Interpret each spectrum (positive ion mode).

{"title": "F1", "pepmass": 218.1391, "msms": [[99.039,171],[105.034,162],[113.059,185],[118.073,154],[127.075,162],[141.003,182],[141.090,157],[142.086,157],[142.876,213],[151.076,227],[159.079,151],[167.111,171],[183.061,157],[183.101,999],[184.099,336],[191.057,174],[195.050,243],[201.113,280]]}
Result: Ion formula C10H20NO4+; adduct and structure open. Retention time: 0.9 min.

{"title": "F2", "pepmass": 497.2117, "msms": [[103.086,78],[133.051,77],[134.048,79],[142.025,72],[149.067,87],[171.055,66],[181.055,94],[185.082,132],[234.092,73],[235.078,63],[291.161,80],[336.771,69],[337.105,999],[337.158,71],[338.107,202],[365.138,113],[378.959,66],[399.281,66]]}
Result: By mass alone: 103.086 C4H11N2O+. Formula candidates: C27H33N2O5S+ (score 0.17, explains 84%). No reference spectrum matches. Retention time: 1.1 min.

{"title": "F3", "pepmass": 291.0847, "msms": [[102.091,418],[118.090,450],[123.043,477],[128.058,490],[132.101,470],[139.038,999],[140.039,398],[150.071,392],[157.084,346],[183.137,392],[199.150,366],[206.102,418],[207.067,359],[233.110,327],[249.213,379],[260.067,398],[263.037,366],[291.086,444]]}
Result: Best ion formula, uncertain: C13H16NaO6+. Some main peaks are unassigned, so the spectrum may be mixed. Retention time: 1.1 min.

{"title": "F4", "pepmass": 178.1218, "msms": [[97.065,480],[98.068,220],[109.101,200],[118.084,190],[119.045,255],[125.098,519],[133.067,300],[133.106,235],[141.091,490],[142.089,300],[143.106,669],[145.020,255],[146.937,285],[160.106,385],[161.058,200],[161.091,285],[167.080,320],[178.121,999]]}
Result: By mass alone: 109.101 C8H13+, 97.065 C6H9O+. No formula scored well. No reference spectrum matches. Retention time: 1.3 min.

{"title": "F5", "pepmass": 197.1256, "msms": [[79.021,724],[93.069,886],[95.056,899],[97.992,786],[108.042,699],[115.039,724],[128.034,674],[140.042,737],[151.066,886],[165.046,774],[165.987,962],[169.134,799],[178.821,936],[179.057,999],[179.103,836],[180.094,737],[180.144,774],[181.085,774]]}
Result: No formula scored well. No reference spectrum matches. Retention time: 1.3 min.

{"title": "F6", "pepmass": 332.1490, "msms": [[79.051,20],[97.028,28],[105.033,106,"C7H5O+"],[106.037,21],[126.118,21],[131.054,25],[132.099,61],[137.060,26],[138.859,24],[145.104,23],[149.060,999,"C9H9O2+"],[150.063,134],[151.130,21],[167.068,20],[199.098,27],[231.091,21],[247.121,23],[315.124,66,"C18H19O5+"]]}
Result: [M+NH4]+ of C18H18O5; probably Diethylene glycol dibenzoate, O=C(OCCOCCOC(=O)c1ccccc1)c1ccccc1 or a near isomer. Estimated probability 0.84. Retention time: 2.0 min.
Ranked candidates for C18H18O5 [M+NH4]+: Diethylene glycol dibenzoate, O=C(OCCOCCOC(=O)c1ccccc1)c1ccccc1: 0.46; not listed: 0.54

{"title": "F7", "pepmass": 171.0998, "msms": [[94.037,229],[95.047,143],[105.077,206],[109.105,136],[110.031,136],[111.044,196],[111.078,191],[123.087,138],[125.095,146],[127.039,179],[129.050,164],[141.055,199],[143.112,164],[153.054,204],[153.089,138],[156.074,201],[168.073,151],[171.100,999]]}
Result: Mass differences fit H2O to 153.089, C2H4O2 to 111.078. By mass alone: 111.044 C6H7O2+. No formula scored well. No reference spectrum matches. Retention time: 2.1 min.

{"title": "F8", "pepmass": 974.3718, "msms": [[150.074,245],[156.050,194,"C3H10NO6+"],[185.081,999,"C9H13O4+"],[186.082,247],[197.081,293,"C10H13O4+"],[209.081,235,"C11H13O4+"],[227.087,434,"C18H11+"],[281.103,394,"C14H17O6+"],[295.139,189,"C12H23O8+"],[299.109,230],[317.123,497,"C14H21O8+"],[347.131,272,"C25H17NO+•"],[348.143,328,"C18H22NO6+"],[479.175,199,"C20H31O13+"],[496.202,558,"C20H34NO13+"],[497.212,346,"C35H29O3+"],[501.154,550,"C29H25O8+"],[719.240,189,"C31H43O19+"]]}
Result: [2M+NH4]+ of C20H30O13; probably Kelampayoside A, COc1cc(OC2OC(COC3OCC(O)(CO)C3O)C(O)C(O)C2O)cc(OC)c1OC or a near isomer. This ion alone may not settle the call. Estimated probability 0.83. Retention time: 2.3 min.

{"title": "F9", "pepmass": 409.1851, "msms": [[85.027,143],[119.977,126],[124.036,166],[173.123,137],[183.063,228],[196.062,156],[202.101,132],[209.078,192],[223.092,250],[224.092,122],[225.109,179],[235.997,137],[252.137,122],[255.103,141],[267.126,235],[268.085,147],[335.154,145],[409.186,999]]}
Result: Best ion formula, uncertain: C19H30NaO8+. This ion alone may not settle the call. Retention time: 2.4 min.

{"title": "F10", "pepmass": 600.2640, "msms": [[159.079,50],[173.054,55],[187.075,45,"C12H11O2+"],[189.093,46],[219.107,62],[231.100,49,"C14H15O3+"],[233.080,59,"C13H13O4+"],[249.112,999,"C14H17O4+"],[250.117,189],[251.126,57,"C14H19O4+"],[265.142,78,"C15H21O4+"],[267.125,197,"C17H17NO2+•"],[268.125,130,"C21H16+•"],[283.115,49],[283.153,189,"C15H23O5+"],[284.153,55],[297.176,49],[337.104,68]]}
Result: [M+NH4]+ of C28H38O13; a weak lead is Lyoniresinol 9'-glucoside, COc1cc(C2c3c(cc(OC)c(O)c3OC)CC(CO)C2COC2OC(CO)C(O)C(O)C2O)cc(OC)c1O or something close to it. Estimated probability 0.66. Retention time: 2.5 min.
Ranked candidates for C28H38O13 [M+NH4]+: Lyoniresinol 9'-glucoside, COc1cc(C2c3c(cc(OC)c(O)c3OC)CC(CO)C2COC2OC(CO)C(O)C(O)C2O)cc(OC)c1O: 0.66; Lyoniresinol 9-glucoside, COc1cc(C2c3c(cc(OC)c(O)c3OC)CC(COC3OC(CO)C(O)C(O)C3O)C2CO)cc(OC)c1O: 0.08; COc1cc(C2c3cc(OC)c(OC4OC(CO)C(O)C(O)C4O)c(OC)c3CC(CO)C2CO)cc(OC)c1O: 0.05; not listed: 0.21

{"title": "F11", "pepmass": 332.1494, "msms": [[104.957,36],[105.032,134],[125.056,36],[137.066,53],[149.060,999,"C9H9O2+"],[149.098,38],[150.064,132],[151.075,51,"C9H11O2+"],[153.051,51],[153.077,45],[172.133,89],[199.080,36],[207.099,36],[211.071,51],[222.132,41],[299.178,42],[316.130,52],[320.102,37]]}
Result: Best ion formula, uncertain: C18H22NO5+. Estimated probability 0.82. Retention time: 2.6 min.

{"title": "F12", "pepmass": 267.1227, "msms": [[129.071,51],[159.079,113],[171.078,53],[185.121,43],[187.077,154],[189.089,59],[198.069,53],[203.068,54],[204.077,110],[209.117,43,"C12H17O3+"],[213.114,96],[221.116,69,"C13H17O3+"],[231.125,75],[237.114,52],[249.113,999,"C14H17O4+"],[249.156,59],[250.116,207],[267.120,85,"precursor"]]}
Result: C14H19O5+; most likely C14H18O5 as [M+H]+. No structure assigned. A better scan would help confirm this. Estimated probability 0.77. Retention time: 2.6 min.

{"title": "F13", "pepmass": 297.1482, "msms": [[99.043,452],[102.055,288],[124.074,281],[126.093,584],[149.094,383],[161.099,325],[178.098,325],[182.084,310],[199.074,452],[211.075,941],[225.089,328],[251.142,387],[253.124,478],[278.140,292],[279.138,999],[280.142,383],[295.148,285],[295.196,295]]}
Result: Best ion formula, uncertain: C19H21O3+. Retention time: 2.8 min.

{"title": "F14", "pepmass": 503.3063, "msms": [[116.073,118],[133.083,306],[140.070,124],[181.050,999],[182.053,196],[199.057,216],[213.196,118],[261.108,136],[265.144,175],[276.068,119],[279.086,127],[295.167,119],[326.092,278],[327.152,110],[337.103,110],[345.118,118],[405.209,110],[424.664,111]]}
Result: Ion formula C22H47O12+; adduct and structure open. A better scan would help confirm this. Some main peaks are unassigned, so the spectrum may be mixed. Retention time: 2.9 min.

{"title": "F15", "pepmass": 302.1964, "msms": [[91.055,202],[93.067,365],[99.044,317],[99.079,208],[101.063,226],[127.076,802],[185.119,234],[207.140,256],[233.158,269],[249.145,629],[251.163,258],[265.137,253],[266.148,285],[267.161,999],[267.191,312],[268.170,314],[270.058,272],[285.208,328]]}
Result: Best ion formula, uncertain: C15H28NO5+. Some main peaks are unassigned, so the spectrum may be mixed. Retention time: 2.9 min.

{"title": "F16", "pepmass": 206.1394, "msms": [[97.102,102,"C7H13+"],[99.080,45,"C6H11O+"],[99.858,40],[101.097,44],[117.069,43],[125.096,326,"C8H13O+"],[125.118,43],[141.093,67],[149.109,43],[153.093,64],[165.132,45],[171.101,394,"C9H15O3+"],[172.103,63],[189.113,999,"C9H17O4+"],[190.112,180],[190.148,40],[191.113,41],[206.141,90,"precursor"]]}
Result: Likely Azelaic acid, O=C(O)CCCCCCCC(=O)O (C9H16O4, [M+NH4]+). Likely class: Fatty Acyls. Estimated probability 0.82. Retention time: 3.2 min.
Ranked candidates for C9H16O4 [M+NH4]+: Azelaic acid, O=C(O)CCCCCCCC(=O)O: 0.82; not listed: 0.18

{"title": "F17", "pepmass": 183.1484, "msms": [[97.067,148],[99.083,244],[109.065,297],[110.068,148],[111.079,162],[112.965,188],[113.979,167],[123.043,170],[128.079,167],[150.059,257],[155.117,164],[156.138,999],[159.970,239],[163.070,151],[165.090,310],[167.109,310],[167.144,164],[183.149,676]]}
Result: Best ion formula, uncertain: C10H19N2O+. This spectrum alone may not be enough to confirm it. Some main peaks are unassigned, so the spectrum may be mixed. Retention time: 3.2 min.

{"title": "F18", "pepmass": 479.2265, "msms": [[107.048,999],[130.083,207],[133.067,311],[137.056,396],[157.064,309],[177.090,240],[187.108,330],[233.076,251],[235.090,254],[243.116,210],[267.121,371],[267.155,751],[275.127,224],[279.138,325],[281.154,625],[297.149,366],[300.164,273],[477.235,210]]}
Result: Best ion formula, uncertain: C25H35O9+. A better scan would help confirm this. Some main peaks are unassigned, so the spectrum may be mixed. Retention time: 3.3 min.

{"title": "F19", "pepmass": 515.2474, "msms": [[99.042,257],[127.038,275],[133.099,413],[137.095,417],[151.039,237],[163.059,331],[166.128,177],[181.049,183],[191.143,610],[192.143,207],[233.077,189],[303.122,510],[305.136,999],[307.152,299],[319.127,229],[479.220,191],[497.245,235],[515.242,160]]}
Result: No formula scored well. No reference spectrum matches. Retention time: 3.4 min.

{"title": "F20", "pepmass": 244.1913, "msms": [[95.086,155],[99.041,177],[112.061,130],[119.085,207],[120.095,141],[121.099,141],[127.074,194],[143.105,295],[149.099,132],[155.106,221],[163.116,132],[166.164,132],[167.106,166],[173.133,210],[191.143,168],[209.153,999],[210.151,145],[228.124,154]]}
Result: Best ion formula, uncertain: C13H26NO3+. Some main peaks are unassigned, so the spectrum may be mixed. Retention time: 3.5 min.

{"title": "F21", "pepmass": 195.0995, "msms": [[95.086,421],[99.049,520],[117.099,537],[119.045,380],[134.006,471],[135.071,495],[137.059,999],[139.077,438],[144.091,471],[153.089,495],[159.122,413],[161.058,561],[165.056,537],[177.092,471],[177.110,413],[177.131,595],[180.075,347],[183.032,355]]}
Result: Mass differences fit HCl to 159.122, C2H2O to 153.089. By mass alone: 95.086 C7H11+. No formula scored well. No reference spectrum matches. Retention time: 3.6 min.

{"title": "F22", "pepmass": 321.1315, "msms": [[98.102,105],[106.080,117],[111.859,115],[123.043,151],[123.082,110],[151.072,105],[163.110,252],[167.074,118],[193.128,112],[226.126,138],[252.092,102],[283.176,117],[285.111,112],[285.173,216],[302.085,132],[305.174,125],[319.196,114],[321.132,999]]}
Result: Best ion formula, uncertain: C15H22NaO6+. Retention time: 3.6 min.

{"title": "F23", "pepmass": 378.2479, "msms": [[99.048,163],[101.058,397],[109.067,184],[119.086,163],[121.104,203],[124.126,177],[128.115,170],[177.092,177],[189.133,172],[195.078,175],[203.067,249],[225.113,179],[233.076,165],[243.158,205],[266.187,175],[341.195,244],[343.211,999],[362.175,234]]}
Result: Mass differences fit H2O + NH3 to 343.211. By mass alone: 119.086 C9H11+. No formula scored well. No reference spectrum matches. Retention time: 3.7 min.

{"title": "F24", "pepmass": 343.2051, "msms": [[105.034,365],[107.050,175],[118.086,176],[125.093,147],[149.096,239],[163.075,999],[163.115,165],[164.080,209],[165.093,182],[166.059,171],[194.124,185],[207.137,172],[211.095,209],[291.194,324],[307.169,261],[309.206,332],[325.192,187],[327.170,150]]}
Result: By mass alone: 149.096 C10H13O+, 118.086 C5H12NO2+, 107.050 C7H7O+. No formula scored well. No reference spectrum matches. Retention time: 3.7 min.

{"title": "F25", "pepmass": 433.2216, "msms": [[107.049,297,"C7H7O+"],[131.051,304],[133.066,132],[147.082,126],[173.095,225],[187.111,199,"C13H15O+"],[203.072,124],[233.080,262,"C13H13O4+"],[245.135,249],[307.170,999,"C21H23O2+"],[308.174,355],[309.175,109],[349.182,318],[350.186,131],[361.179,623,"C24H25O3+"],[362.187,151,"C24H26O3+•"],[415.223,117],[433.219,159,"precursor"]]}
Result: C24H33O7+; most likely C24H32O7 as [M+H]+. No structure assigned. A better scan would help confirm this. Estimated probability 0.77. Retention time: 3.7 min.

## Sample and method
Species: Homo sapiens
Acquired on: maXis
Preparation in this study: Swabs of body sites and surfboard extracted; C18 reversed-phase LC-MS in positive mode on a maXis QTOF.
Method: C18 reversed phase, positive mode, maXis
Material: skin swab: Head
Project: Surferbiome Ireland
Keywords: surfer, american gut
Accession: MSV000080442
